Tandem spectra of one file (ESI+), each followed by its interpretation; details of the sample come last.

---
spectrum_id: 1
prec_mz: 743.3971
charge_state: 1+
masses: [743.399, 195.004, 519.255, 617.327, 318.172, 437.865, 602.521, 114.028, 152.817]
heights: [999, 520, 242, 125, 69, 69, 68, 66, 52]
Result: Tentative composition C39H60NaO12+. A better scan would help confirm this. tR 10.7 min.

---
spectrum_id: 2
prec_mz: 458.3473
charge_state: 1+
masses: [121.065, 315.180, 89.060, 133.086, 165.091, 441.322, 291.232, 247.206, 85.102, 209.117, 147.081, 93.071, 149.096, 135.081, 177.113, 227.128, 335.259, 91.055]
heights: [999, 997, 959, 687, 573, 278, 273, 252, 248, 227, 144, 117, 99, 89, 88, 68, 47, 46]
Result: [M+NH4]+ of C25H44O6; a weak lead is CCCCCCCCCc1ccc(OCCOCCOCCOCCOCCO)cc1 or something close to it. Likely class: Benzene and substituted derivatives. (p = 0.51). tR 10.7 min.
Peak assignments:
  85.102: C6H13+
  91.055: C7H7+
  93.071: C7H9+
  121.065: C8H9O+
  135.081: C9H11O+
  147.081: C10H11O+
  149.096: C10H13O+
  165.091: C10H13O2+
  209.117: C12H17O3+
  247.206: C17H27O+
  315.180: C16H27O6+
  441.322: C25H45O6+ (loss of NH3)
Candidates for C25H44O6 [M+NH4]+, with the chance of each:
  CCCCCCC(C)(C)c1ccc(OCCOCCOCCOCCOCCO)cc1 (0.28)
  CCCCCCCCCc1ccc(OCCOCCOCCOCCOCCO)cc1 (0.14)
  not listed (0.58)

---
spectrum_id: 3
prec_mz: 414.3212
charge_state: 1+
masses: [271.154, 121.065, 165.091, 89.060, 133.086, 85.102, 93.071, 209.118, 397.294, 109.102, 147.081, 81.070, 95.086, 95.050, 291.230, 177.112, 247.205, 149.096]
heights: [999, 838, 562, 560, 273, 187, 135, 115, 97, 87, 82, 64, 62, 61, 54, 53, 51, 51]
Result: Likely formula C23H40O5 ([M+NH4]+, ion C23H44NO5+). (p = 0.98). tR 10.7 min.
Peak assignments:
  81.070: C6H9+
  85.102: C6H13+
  93.071: C7H9+
  95.050: C6H7O+
  95.086: C7H11+
  109.102: C8H13+
  121.065: C8H9O+
  147.081: C10H11O+
  149.096: C10H13O+
  165.091: C10H13O2+
  209.118: C12H17O3+
  271.154: C14H23O5+
Candidates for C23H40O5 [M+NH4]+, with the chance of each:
  CCCCCCC(C)(C)c1ccc(OCCOCCOCCOCCO)cc1 (0.30)
  not listed (0.70)

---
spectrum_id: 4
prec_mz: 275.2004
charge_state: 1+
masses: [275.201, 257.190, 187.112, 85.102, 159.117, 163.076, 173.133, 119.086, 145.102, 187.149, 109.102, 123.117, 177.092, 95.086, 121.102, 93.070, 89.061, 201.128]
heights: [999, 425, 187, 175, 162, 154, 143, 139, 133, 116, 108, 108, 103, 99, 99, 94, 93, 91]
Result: The ion is C18H27O2+. (p = 1.00). tR 10.7 min.
Peak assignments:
  85.102: C6H13+
  93.070: C7H9+
  95.086: C7H11+
  109.102: C8H13+
  119.086: C9H11+
  121.102: C9H13+
  123.117: C9H15+
  145.102: C11H13+
  159.117: C12H15+
  163.076: C10H11O2+
  173.133: C13H17+
  177.092: C11H13O2+ (loss of C7H14)
  187.112: C13H15O+ (loss of C5H12O)
  187.149: C14H19+ (loss of C4H8O2)
  201.128: C14H17O+ (loss of C4H10O)
  275.201: C18H27O2+ (precursor)

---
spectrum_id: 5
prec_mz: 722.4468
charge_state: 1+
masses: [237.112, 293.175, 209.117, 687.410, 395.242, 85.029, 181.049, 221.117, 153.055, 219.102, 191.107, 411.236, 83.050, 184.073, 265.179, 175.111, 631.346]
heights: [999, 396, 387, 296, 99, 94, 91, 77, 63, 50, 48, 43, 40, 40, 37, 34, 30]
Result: Tentative composition C39H64NO11+. (p = 0.55). tR 10.7 min.
Peak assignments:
  83.050: C5H7O+
  85.029: C4H5O2+
  153.055: C8H9O3+
  181.049: C9H9O4+
  191.107: C12H15O2+
  209.117: C12H17O3+
  219.102: C13H15O3+
  237.112: C13H17O4+
  293.175: C17H25O4+
  687.410: C39H59O10+ (loss of H2O + NH3)

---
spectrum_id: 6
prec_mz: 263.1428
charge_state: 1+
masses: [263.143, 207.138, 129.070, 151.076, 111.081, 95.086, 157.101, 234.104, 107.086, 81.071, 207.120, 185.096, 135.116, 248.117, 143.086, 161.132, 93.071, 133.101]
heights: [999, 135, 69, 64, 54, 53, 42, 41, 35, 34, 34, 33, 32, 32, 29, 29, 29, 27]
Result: The ion is C19H19O+. A better scan would help confirm this. (p = 0.92). tR 10.8 min.
Peak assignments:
  81.071: C6H9+
  93.071: C7H9+
  95.086: C7H11+
  107.086: C8H11+
  111.081: C7H11O+
  129.070: C10H9+
  133.101: C10H13+
  143.086: C11H11+
  185.096: C13H13O+ (loss of C6H6)
  263.143: C19H19O+ (precursor)

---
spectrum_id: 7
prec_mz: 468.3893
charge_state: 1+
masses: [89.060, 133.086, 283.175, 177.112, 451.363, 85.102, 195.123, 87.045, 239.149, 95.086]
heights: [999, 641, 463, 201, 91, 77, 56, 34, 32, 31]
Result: Likely formula C24H50O7 ([M+NH4]+, ion C24H54NO7+). Likely class: Organooxygen compounds. (p = 0.84). tR 10.8 min.
Peak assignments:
  85.102: C6H13+
  195.123: C8H19O5+
  451.363: C24H51O7+ (loss of NH3)
Candidates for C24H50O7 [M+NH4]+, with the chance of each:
  Hexaethylene glycol monododecyl ether, CCCCCCCCCCCCOCCOCCOCCOCCOCCOCCO (0.38)
  CCCCCCCCCCC(C)OCCOCCOCCOCCOCCOCCO (in silico) (0.05)
  not listed (0.57)

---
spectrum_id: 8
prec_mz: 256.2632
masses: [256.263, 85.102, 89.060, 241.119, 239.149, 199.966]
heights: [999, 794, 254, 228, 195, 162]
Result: Tentative composition C16H34NO+. tR 10.8 min.

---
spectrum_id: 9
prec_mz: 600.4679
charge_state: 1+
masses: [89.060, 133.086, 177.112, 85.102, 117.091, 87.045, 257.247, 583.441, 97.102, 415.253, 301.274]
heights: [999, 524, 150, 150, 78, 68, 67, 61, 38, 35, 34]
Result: [M+NH4]+ of C30H62O10; a weak lead is CCCCCCCCCCOCC(C)OCC(C)OCCOCCOCCOCCOCCOCCOCCO or something close to it. Likely class: Organooxygen compounds. (p = 0.52). tR 10.8 min.
Peak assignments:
  85.102: C6H13+
  87.045: C4H7O2+
  89.060: C4H9O2+
  117.091: C6H13O2+
  133.086: C6H13O3+
  177.112: C8H17O4+
  257.247: C16H33O2+
Candidates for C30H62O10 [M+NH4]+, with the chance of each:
  CCCCCCCCCCOCC(C)OCC(C)OCCOCCOCCOCCOCCOCCOCCO (0.40)
  Polidocanol, CCCCCCCCCCCCOCCOCCOCCOCCOCCOCCOCCOCCOCCO (0.03)
  not listed (0.57)

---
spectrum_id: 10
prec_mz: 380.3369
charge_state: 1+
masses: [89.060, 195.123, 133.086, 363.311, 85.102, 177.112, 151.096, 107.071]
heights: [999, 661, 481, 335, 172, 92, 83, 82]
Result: Likely 3,6,9,12-Tetraoxatetracosan-1-ol, CCCCCCCCCCCCOCCOCCOCCOCCO or a close isomer (C20H42O5, [M+NH4]+). Likely class: Organooxygen compounds. (p = 0.83). tR 10.8 min.
Peak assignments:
  85.102: C6H13+
  107.071: C4H11O3+
  151.096: C6H15O4+
  195.123: C8H19O5+
  363.311: C20H43O5+ (loss of NH3)
Candidates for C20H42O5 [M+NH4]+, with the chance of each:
  3,6,9,12-Tetraoxatetracosan-1-ol, CCCCCCCCCCCCOCCOCCOCCOCCO (0.83)
  2-[2-[2-[2-(3-methylundecoxy)ethoxy]ethoxy]ethoxy]ethanol, CCCCCCCCC(C)CCOCCOCCOCCOCCO (0.06)
  not listed (0.11)

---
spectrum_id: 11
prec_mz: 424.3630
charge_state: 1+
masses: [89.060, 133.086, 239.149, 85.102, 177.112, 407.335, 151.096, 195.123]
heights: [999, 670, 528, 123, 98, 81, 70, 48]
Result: Likely Laureth-5, CCCCCCCCCCCCOCCOCCOCCOCCOCCO or a close isomer (C22H46O6, [M+NH4]+). Likely class: Organooxygen compounds. (p = 0.81). tR 10.8 min.
Peak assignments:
  85.102: C6H13+
  151.096: C6H15O4+
  195.123: C8H19O5+
  239.149: C10H23O6+
Candidates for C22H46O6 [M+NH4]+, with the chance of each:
  Laureth-5, CCCCCCCCCCCCOCCOCCOCCOCCOCCO (0.81)
  not listed (0.19)

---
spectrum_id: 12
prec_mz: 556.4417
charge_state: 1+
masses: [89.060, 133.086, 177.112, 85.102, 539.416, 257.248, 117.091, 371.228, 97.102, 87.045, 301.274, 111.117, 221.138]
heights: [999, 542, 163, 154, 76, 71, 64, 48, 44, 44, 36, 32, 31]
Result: [M+NH4]+ of C28H58O9; a weak lead is Octaethylene glycol monododecyl ether, CCCCCCCCCCCCOCCOCCOCCOCCOCCOCCOCCOCCO or something close to it. Likely class: Organooxygen compounds. (p = 0.53). tR 10.8 min.
Peak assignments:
  85.102: C6H13+
  87.045: C4H7O2+
  89.060: C4H9O2+
  97.102: C7H13+
  117.091: C6H13O2+
  133.086: C6H13O3+
  177.112: C8H17O4+
  257.248: C16H33O2+
  539.416: C28H59O9+ (loss of NH3)
Candidates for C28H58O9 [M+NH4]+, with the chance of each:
  Octaethylene glycol monododecyl ether, CCCCCCCCCCCCOCCOCCOCCOCCOCCOCCOCCOCCO (0.35)
  not listed (0.65)

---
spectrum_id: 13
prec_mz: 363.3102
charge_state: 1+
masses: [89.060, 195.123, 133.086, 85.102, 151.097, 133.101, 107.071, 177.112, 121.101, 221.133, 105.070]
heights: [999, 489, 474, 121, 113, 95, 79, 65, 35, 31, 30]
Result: [M+H]+ of C20H42O5; a weak lead is 3,6,9,12-Tetraoxatetracosan-1-ol, CCCCCCCCCCCCOCCOCCOCCOCCO or something close to it. (p = 0.57). tR 10.8 min.
Peak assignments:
  85.102: C6H13+
  107.071: C4H11O3+
  133.101: C10H13+
  151.097: C6H15O4+
  195.123: C8H19O5+
Candidates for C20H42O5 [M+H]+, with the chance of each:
  3,6,9,12-Tetraoxatetracosan-1-ol, CCCCCCCCCCCCOCCOCCOCCOCCO (0.30)
  2-[2-[2-[2-(3-methylundecoxy)ethoxy]ethoxy]ethoxy]ethanol, CCCCCCCCC(C)CCOCCOCCOCCOCCO (0.03)
  not listed (0.67)

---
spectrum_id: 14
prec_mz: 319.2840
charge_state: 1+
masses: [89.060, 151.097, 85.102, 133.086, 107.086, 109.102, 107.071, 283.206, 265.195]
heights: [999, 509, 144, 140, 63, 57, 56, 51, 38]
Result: Likely Triethylene Glycol Monododecyl Ether, CCCCCCCCCCCCOCCOCCOCCO or a close isomer (C18H38O4, [M+H]+). Likely class: Organooxygen compounds. (p = 0.78). tR 10.8 min.
Peak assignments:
  85.102: C6H13+
  107.071: C4H11O3+
  107.086: C8H11+
  109.102: C8H13+
  151.097: C6H15O4+
Candidates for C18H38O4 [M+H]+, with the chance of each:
  Triethylene Glycol Monododecyl Ether, CCCCCCCCCCCCOCCOCCOCCO (0.78)
  not listed (0.22)

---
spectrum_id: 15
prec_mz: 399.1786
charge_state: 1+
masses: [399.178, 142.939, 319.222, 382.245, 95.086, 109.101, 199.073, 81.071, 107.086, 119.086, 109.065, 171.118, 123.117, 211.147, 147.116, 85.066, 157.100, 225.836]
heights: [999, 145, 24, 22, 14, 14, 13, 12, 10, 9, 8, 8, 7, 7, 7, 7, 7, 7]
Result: Fragments with one fitting formula: 119.086 C9H11+, 109.101 C8H13+, 109.065 C7H9O+, 107.086 C8H11+, 95.086 C7H11+, 81.071 C6H9+. tR 10.9 min.

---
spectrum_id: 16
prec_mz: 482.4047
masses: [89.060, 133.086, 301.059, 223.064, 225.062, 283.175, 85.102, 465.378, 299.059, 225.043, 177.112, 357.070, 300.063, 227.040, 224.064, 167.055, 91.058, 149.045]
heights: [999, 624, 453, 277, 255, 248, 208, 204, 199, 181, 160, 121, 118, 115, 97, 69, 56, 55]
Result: The ion is C25H56NO7+. A better scan would help confirm this. tR 10.9 min.

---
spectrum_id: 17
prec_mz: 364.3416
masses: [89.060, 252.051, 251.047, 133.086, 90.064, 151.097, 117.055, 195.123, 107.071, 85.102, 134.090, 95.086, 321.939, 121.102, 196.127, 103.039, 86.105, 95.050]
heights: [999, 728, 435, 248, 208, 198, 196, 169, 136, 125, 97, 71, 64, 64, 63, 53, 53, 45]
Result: Likely formula C20H42O4 ([M+NH4]+, ion C20H46NO4+). (p = 0.87). tR 10.9 min.
Peak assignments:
  85.102: C6H13+
  95.050: C6H7O+
  95.086: C7H11+
  103.039: C4H7O3+
  107.071: C4H11O3+
  117.055: C5H9O3+
  121.102: C9H13+
  151.097: C6H15O4+
Candidates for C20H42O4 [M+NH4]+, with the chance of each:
  2-[2-(2-tetradecoxyethoxy)ethoxy]ethanol, CCCCCCCCCCCCCCOCCOCCOCCO (0.52)
  not listed (0.48)

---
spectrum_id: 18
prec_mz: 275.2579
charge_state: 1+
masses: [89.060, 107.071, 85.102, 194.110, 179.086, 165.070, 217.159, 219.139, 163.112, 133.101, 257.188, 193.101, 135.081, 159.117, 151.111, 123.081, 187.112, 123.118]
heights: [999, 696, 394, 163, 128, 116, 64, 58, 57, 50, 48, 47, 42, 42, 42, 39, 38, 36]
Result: [M+H]+ of C16H34O3; a weak lead is 2-(2-dodecoxyethoxy)ethanol, CCCCCCCCCCCCOCCOCCO or something close to it. Likely class: Organooxygen compounds. (p = 0.56). tR 10.9 min.
Peak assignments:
  85.102: C6H13+
  107.071: C4H11O3+
Candidates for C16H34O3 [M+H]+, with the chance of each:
  2-(2-dodecoxyethoxy)ethanol, CCCCCCCCCCCCOCCOCCO (0.56)
  not listed (0.44)

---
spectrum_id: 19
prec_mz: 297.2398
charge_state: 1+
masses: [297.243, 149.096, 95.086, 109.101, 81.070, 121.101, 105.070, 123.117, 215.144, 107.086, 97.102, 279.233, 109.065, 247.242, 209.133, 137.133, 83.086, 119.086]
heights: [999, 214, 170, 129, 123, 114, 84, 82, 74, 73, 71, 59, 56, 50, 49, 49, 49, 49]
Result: Fragments with one fitting formula: 97.102 C7H13+, 95.086 C7H11+, 83.086 C6H11+, 81.070 C6H9+. Candidate ion formulas, none certain: C16H34NaO3+ (79% of fragment height). tR 10.9 min.

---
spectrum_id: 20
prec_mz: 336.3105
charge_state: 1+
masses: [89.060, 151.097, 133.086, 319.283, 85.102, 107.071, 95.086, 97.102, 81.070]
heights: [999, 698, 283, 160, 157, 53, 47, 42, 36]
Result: Likely Triethylene Glycol Monododecyl Ether, CCCCCCCCCCCCOCCOCCOCCO or a close isomer (C18H38O4, [M+NH4]+). (p = 0.72). tR 10.9 min.
Peak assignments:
  85.102: C6H13+
  95.086: C7H11+
  97.102: C7H13+
  107.071: C4H11O3+
  151.097: C6H15O4+
Candidates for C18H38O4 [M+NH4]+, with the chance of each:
  Triethylene Glycol Monododecyl Ether, CCCCCCCCCCCCOCCOCCOCCO (0.72)
  2-[2-[2-(10-methylundecoxy)ethoxy]ethoxy]ethanol, CC(C)CCCCCCCCCOCCOCCOCCO (0.06)
  2-[2-[2-(3-methylundecoxy)ethoxy]ethoxy]ethanol, CCCCCCCCC(C)CCOCCOCCOCCO (0.05)
  2-[2-[2-(9-methylundecoxy)ethoxy]ethoxy]ethanol, CCC(C)CCCCCCCCOCCOCCOCCO (0.04)
  2-[2-[2-(5-methylundecoxy)ethoxy]ethoxy]ethanol, CCCCCCC(C)CCCCOCCOCCOCCO (0.03)
  not listed (0.10)

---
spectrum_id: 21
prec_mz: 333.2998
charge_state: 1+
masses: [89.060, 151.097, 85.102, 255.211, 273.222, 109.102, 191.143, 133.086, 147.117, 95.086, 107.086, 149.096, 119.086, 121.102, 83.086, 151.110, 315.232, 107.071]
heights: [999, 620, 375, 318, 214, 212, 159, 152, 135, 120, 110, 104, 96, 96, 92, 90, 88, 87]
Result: [M+H]+ of C19H40O4; a weak lead is 2-[2-(2-tridecoxyethoxy)ethoxy]ethanol, CCCCCCCCCCCCCOCCOCCOCCO or something close to it. Likely class: Organooxygen compounds. (p = 0.51). tR 10.9 min.
Peak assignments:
  83.086: C6H11+
  85.102: C6H13+
  95.086: C7H11+
  107.071: C4H11O3+
  107.086: C8H11+
  109.102: C8H13+
  119.086: C9H11+
  121.102: C9H13+
  147.117: C11H15+
  151.097: C6H15O4+
Candidates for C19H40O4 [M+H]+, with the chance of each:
  2-[2-(2-tridecoxyethoxy)ethoxy]ethanol, CCCCCCCCCCCCCOCCOCCOCCO (0.27)
  not listed (0.73)

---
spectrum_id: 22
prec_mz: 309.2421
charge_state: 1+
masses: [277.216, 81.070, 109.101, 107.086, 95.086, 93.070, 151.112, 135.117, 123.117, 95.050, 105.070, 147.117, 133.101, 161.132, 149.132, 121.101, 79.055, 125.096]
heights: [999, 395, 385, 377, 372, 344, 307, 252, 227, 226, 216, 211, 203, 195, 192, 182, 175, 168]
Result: Likely the lipid FA 18:3;O methyl ester (C19H32O3, [M+H]+). (p = 0.73). tR 11.0 min.
Peak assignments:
  79.055: C6H7+
  81.070: C6H9+
  93.070: C7H9+
  95.050: C6H7O+
  95.086: C7H11+
  105.070: C8H9+
  107.086: C8H11+
  109.101: C8H13+
  121.101: C9H13+
  123.117: C9H15+
  125.096: C8H13O+
  133.101: C10H13+
  135.117: C10H15+
  147.117: C11H15+
  149.132: C11H17+
  151.112: C10H15O+
  161.132: C12H17+
  277.216: C18H29O2+ (loss of CH4O)

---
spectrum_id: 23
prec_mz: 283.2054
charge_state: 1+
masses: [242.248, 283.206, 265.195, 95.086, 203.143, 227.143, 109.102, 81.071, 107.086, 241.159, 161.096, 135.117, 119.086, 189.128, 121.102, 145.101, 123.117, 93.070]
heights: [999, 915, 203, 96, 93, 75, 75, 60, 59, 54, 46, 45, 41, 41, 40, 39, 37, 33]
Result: The ion is C20H27O+. tR 11.0 min.

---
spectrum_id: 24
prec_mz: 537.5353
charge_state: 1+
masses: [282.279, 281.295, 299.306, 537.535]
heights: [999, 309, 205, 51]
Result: Likely N-[2-(hexadecanoylamino)ethyl]hexadecanamide, CCCCCCCCCCCCCCCC(=O)NCCNC(=O)CCCCCCCCCCCCCCC or a close isomer (C34H68N2O2, [M+H]+). Likely class: Fatty Acyls. (p = 0.73). tR 11.0 min.
Peak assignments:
  281.295: C18H37N2+
  282.279: C18H36NO+
  537.535: C34H69N2O2+ (precursor)
Candidates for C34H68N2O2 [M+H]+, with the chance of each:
  N-[2-(hexadecanoylamino)ethyl]hexadecanamide, CCCCCCCCCCCCCCCC(=O)NCCNC(=O)CCCCCCCCCCCCCCC (0.73)
  2-hexyl-N-[2-(2-hexyldecanoylamino)ethyl]decanamide, CCCCCCCCC(CCCCCC)C(=O)NCCNC(=O)C(CCCCCC)CCCCCCCC (0.04)
  not listed (0.23)

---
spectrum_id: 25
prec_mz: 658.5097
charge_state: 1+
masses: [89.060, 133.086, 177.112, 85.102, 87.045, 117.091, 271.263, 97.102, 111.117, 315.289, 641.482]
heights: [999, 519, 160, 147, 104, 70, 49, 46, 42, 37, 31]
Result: [M+NH4]+ of C33H68O11; a weak lead is C13-Alcohol-10-ethoxylate, CCCCCCCCCCCCCOCCOCCOCCOCCOCCOCCOCCOCCOCCOCCO or something close to it. Likely class: Organooxygen compounds. (p = 0.52). tR 11.0 min.
Peak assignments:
  85.102: C6H13+
  87.045: C4H7O2+
  89.060: C4H9O2+
  97.102: C7H13+
  111.117: C8H15+
  117.091: C6H13O2+
  133.086: C6H13O3+
  177.112: C8H17O4+
  271.263: C17H35O2+
Candidates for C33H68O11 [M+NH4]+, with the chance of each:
  C13-Alcohol-10-ethoxylate, CCCCCCCCCCCCCOCCOCCOCCOCCOCCOCCOCCOCCOCCOCCO (0.41)
  CC(C)CCCCCCCCCCOCCOCCOCCOCCOCCOCCOCCOCCOCCOCCO (0.05)
  not listed (0.54)

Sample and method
Source given for the study: environmental samples
MS platform: Q Exactive
Preparation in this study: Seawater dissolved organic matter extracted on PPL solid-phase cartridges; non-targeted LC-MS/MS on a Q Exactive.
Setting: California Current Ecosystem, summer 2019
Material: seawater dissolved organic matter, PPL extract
Extract: PPL solid-phase extraction
Study: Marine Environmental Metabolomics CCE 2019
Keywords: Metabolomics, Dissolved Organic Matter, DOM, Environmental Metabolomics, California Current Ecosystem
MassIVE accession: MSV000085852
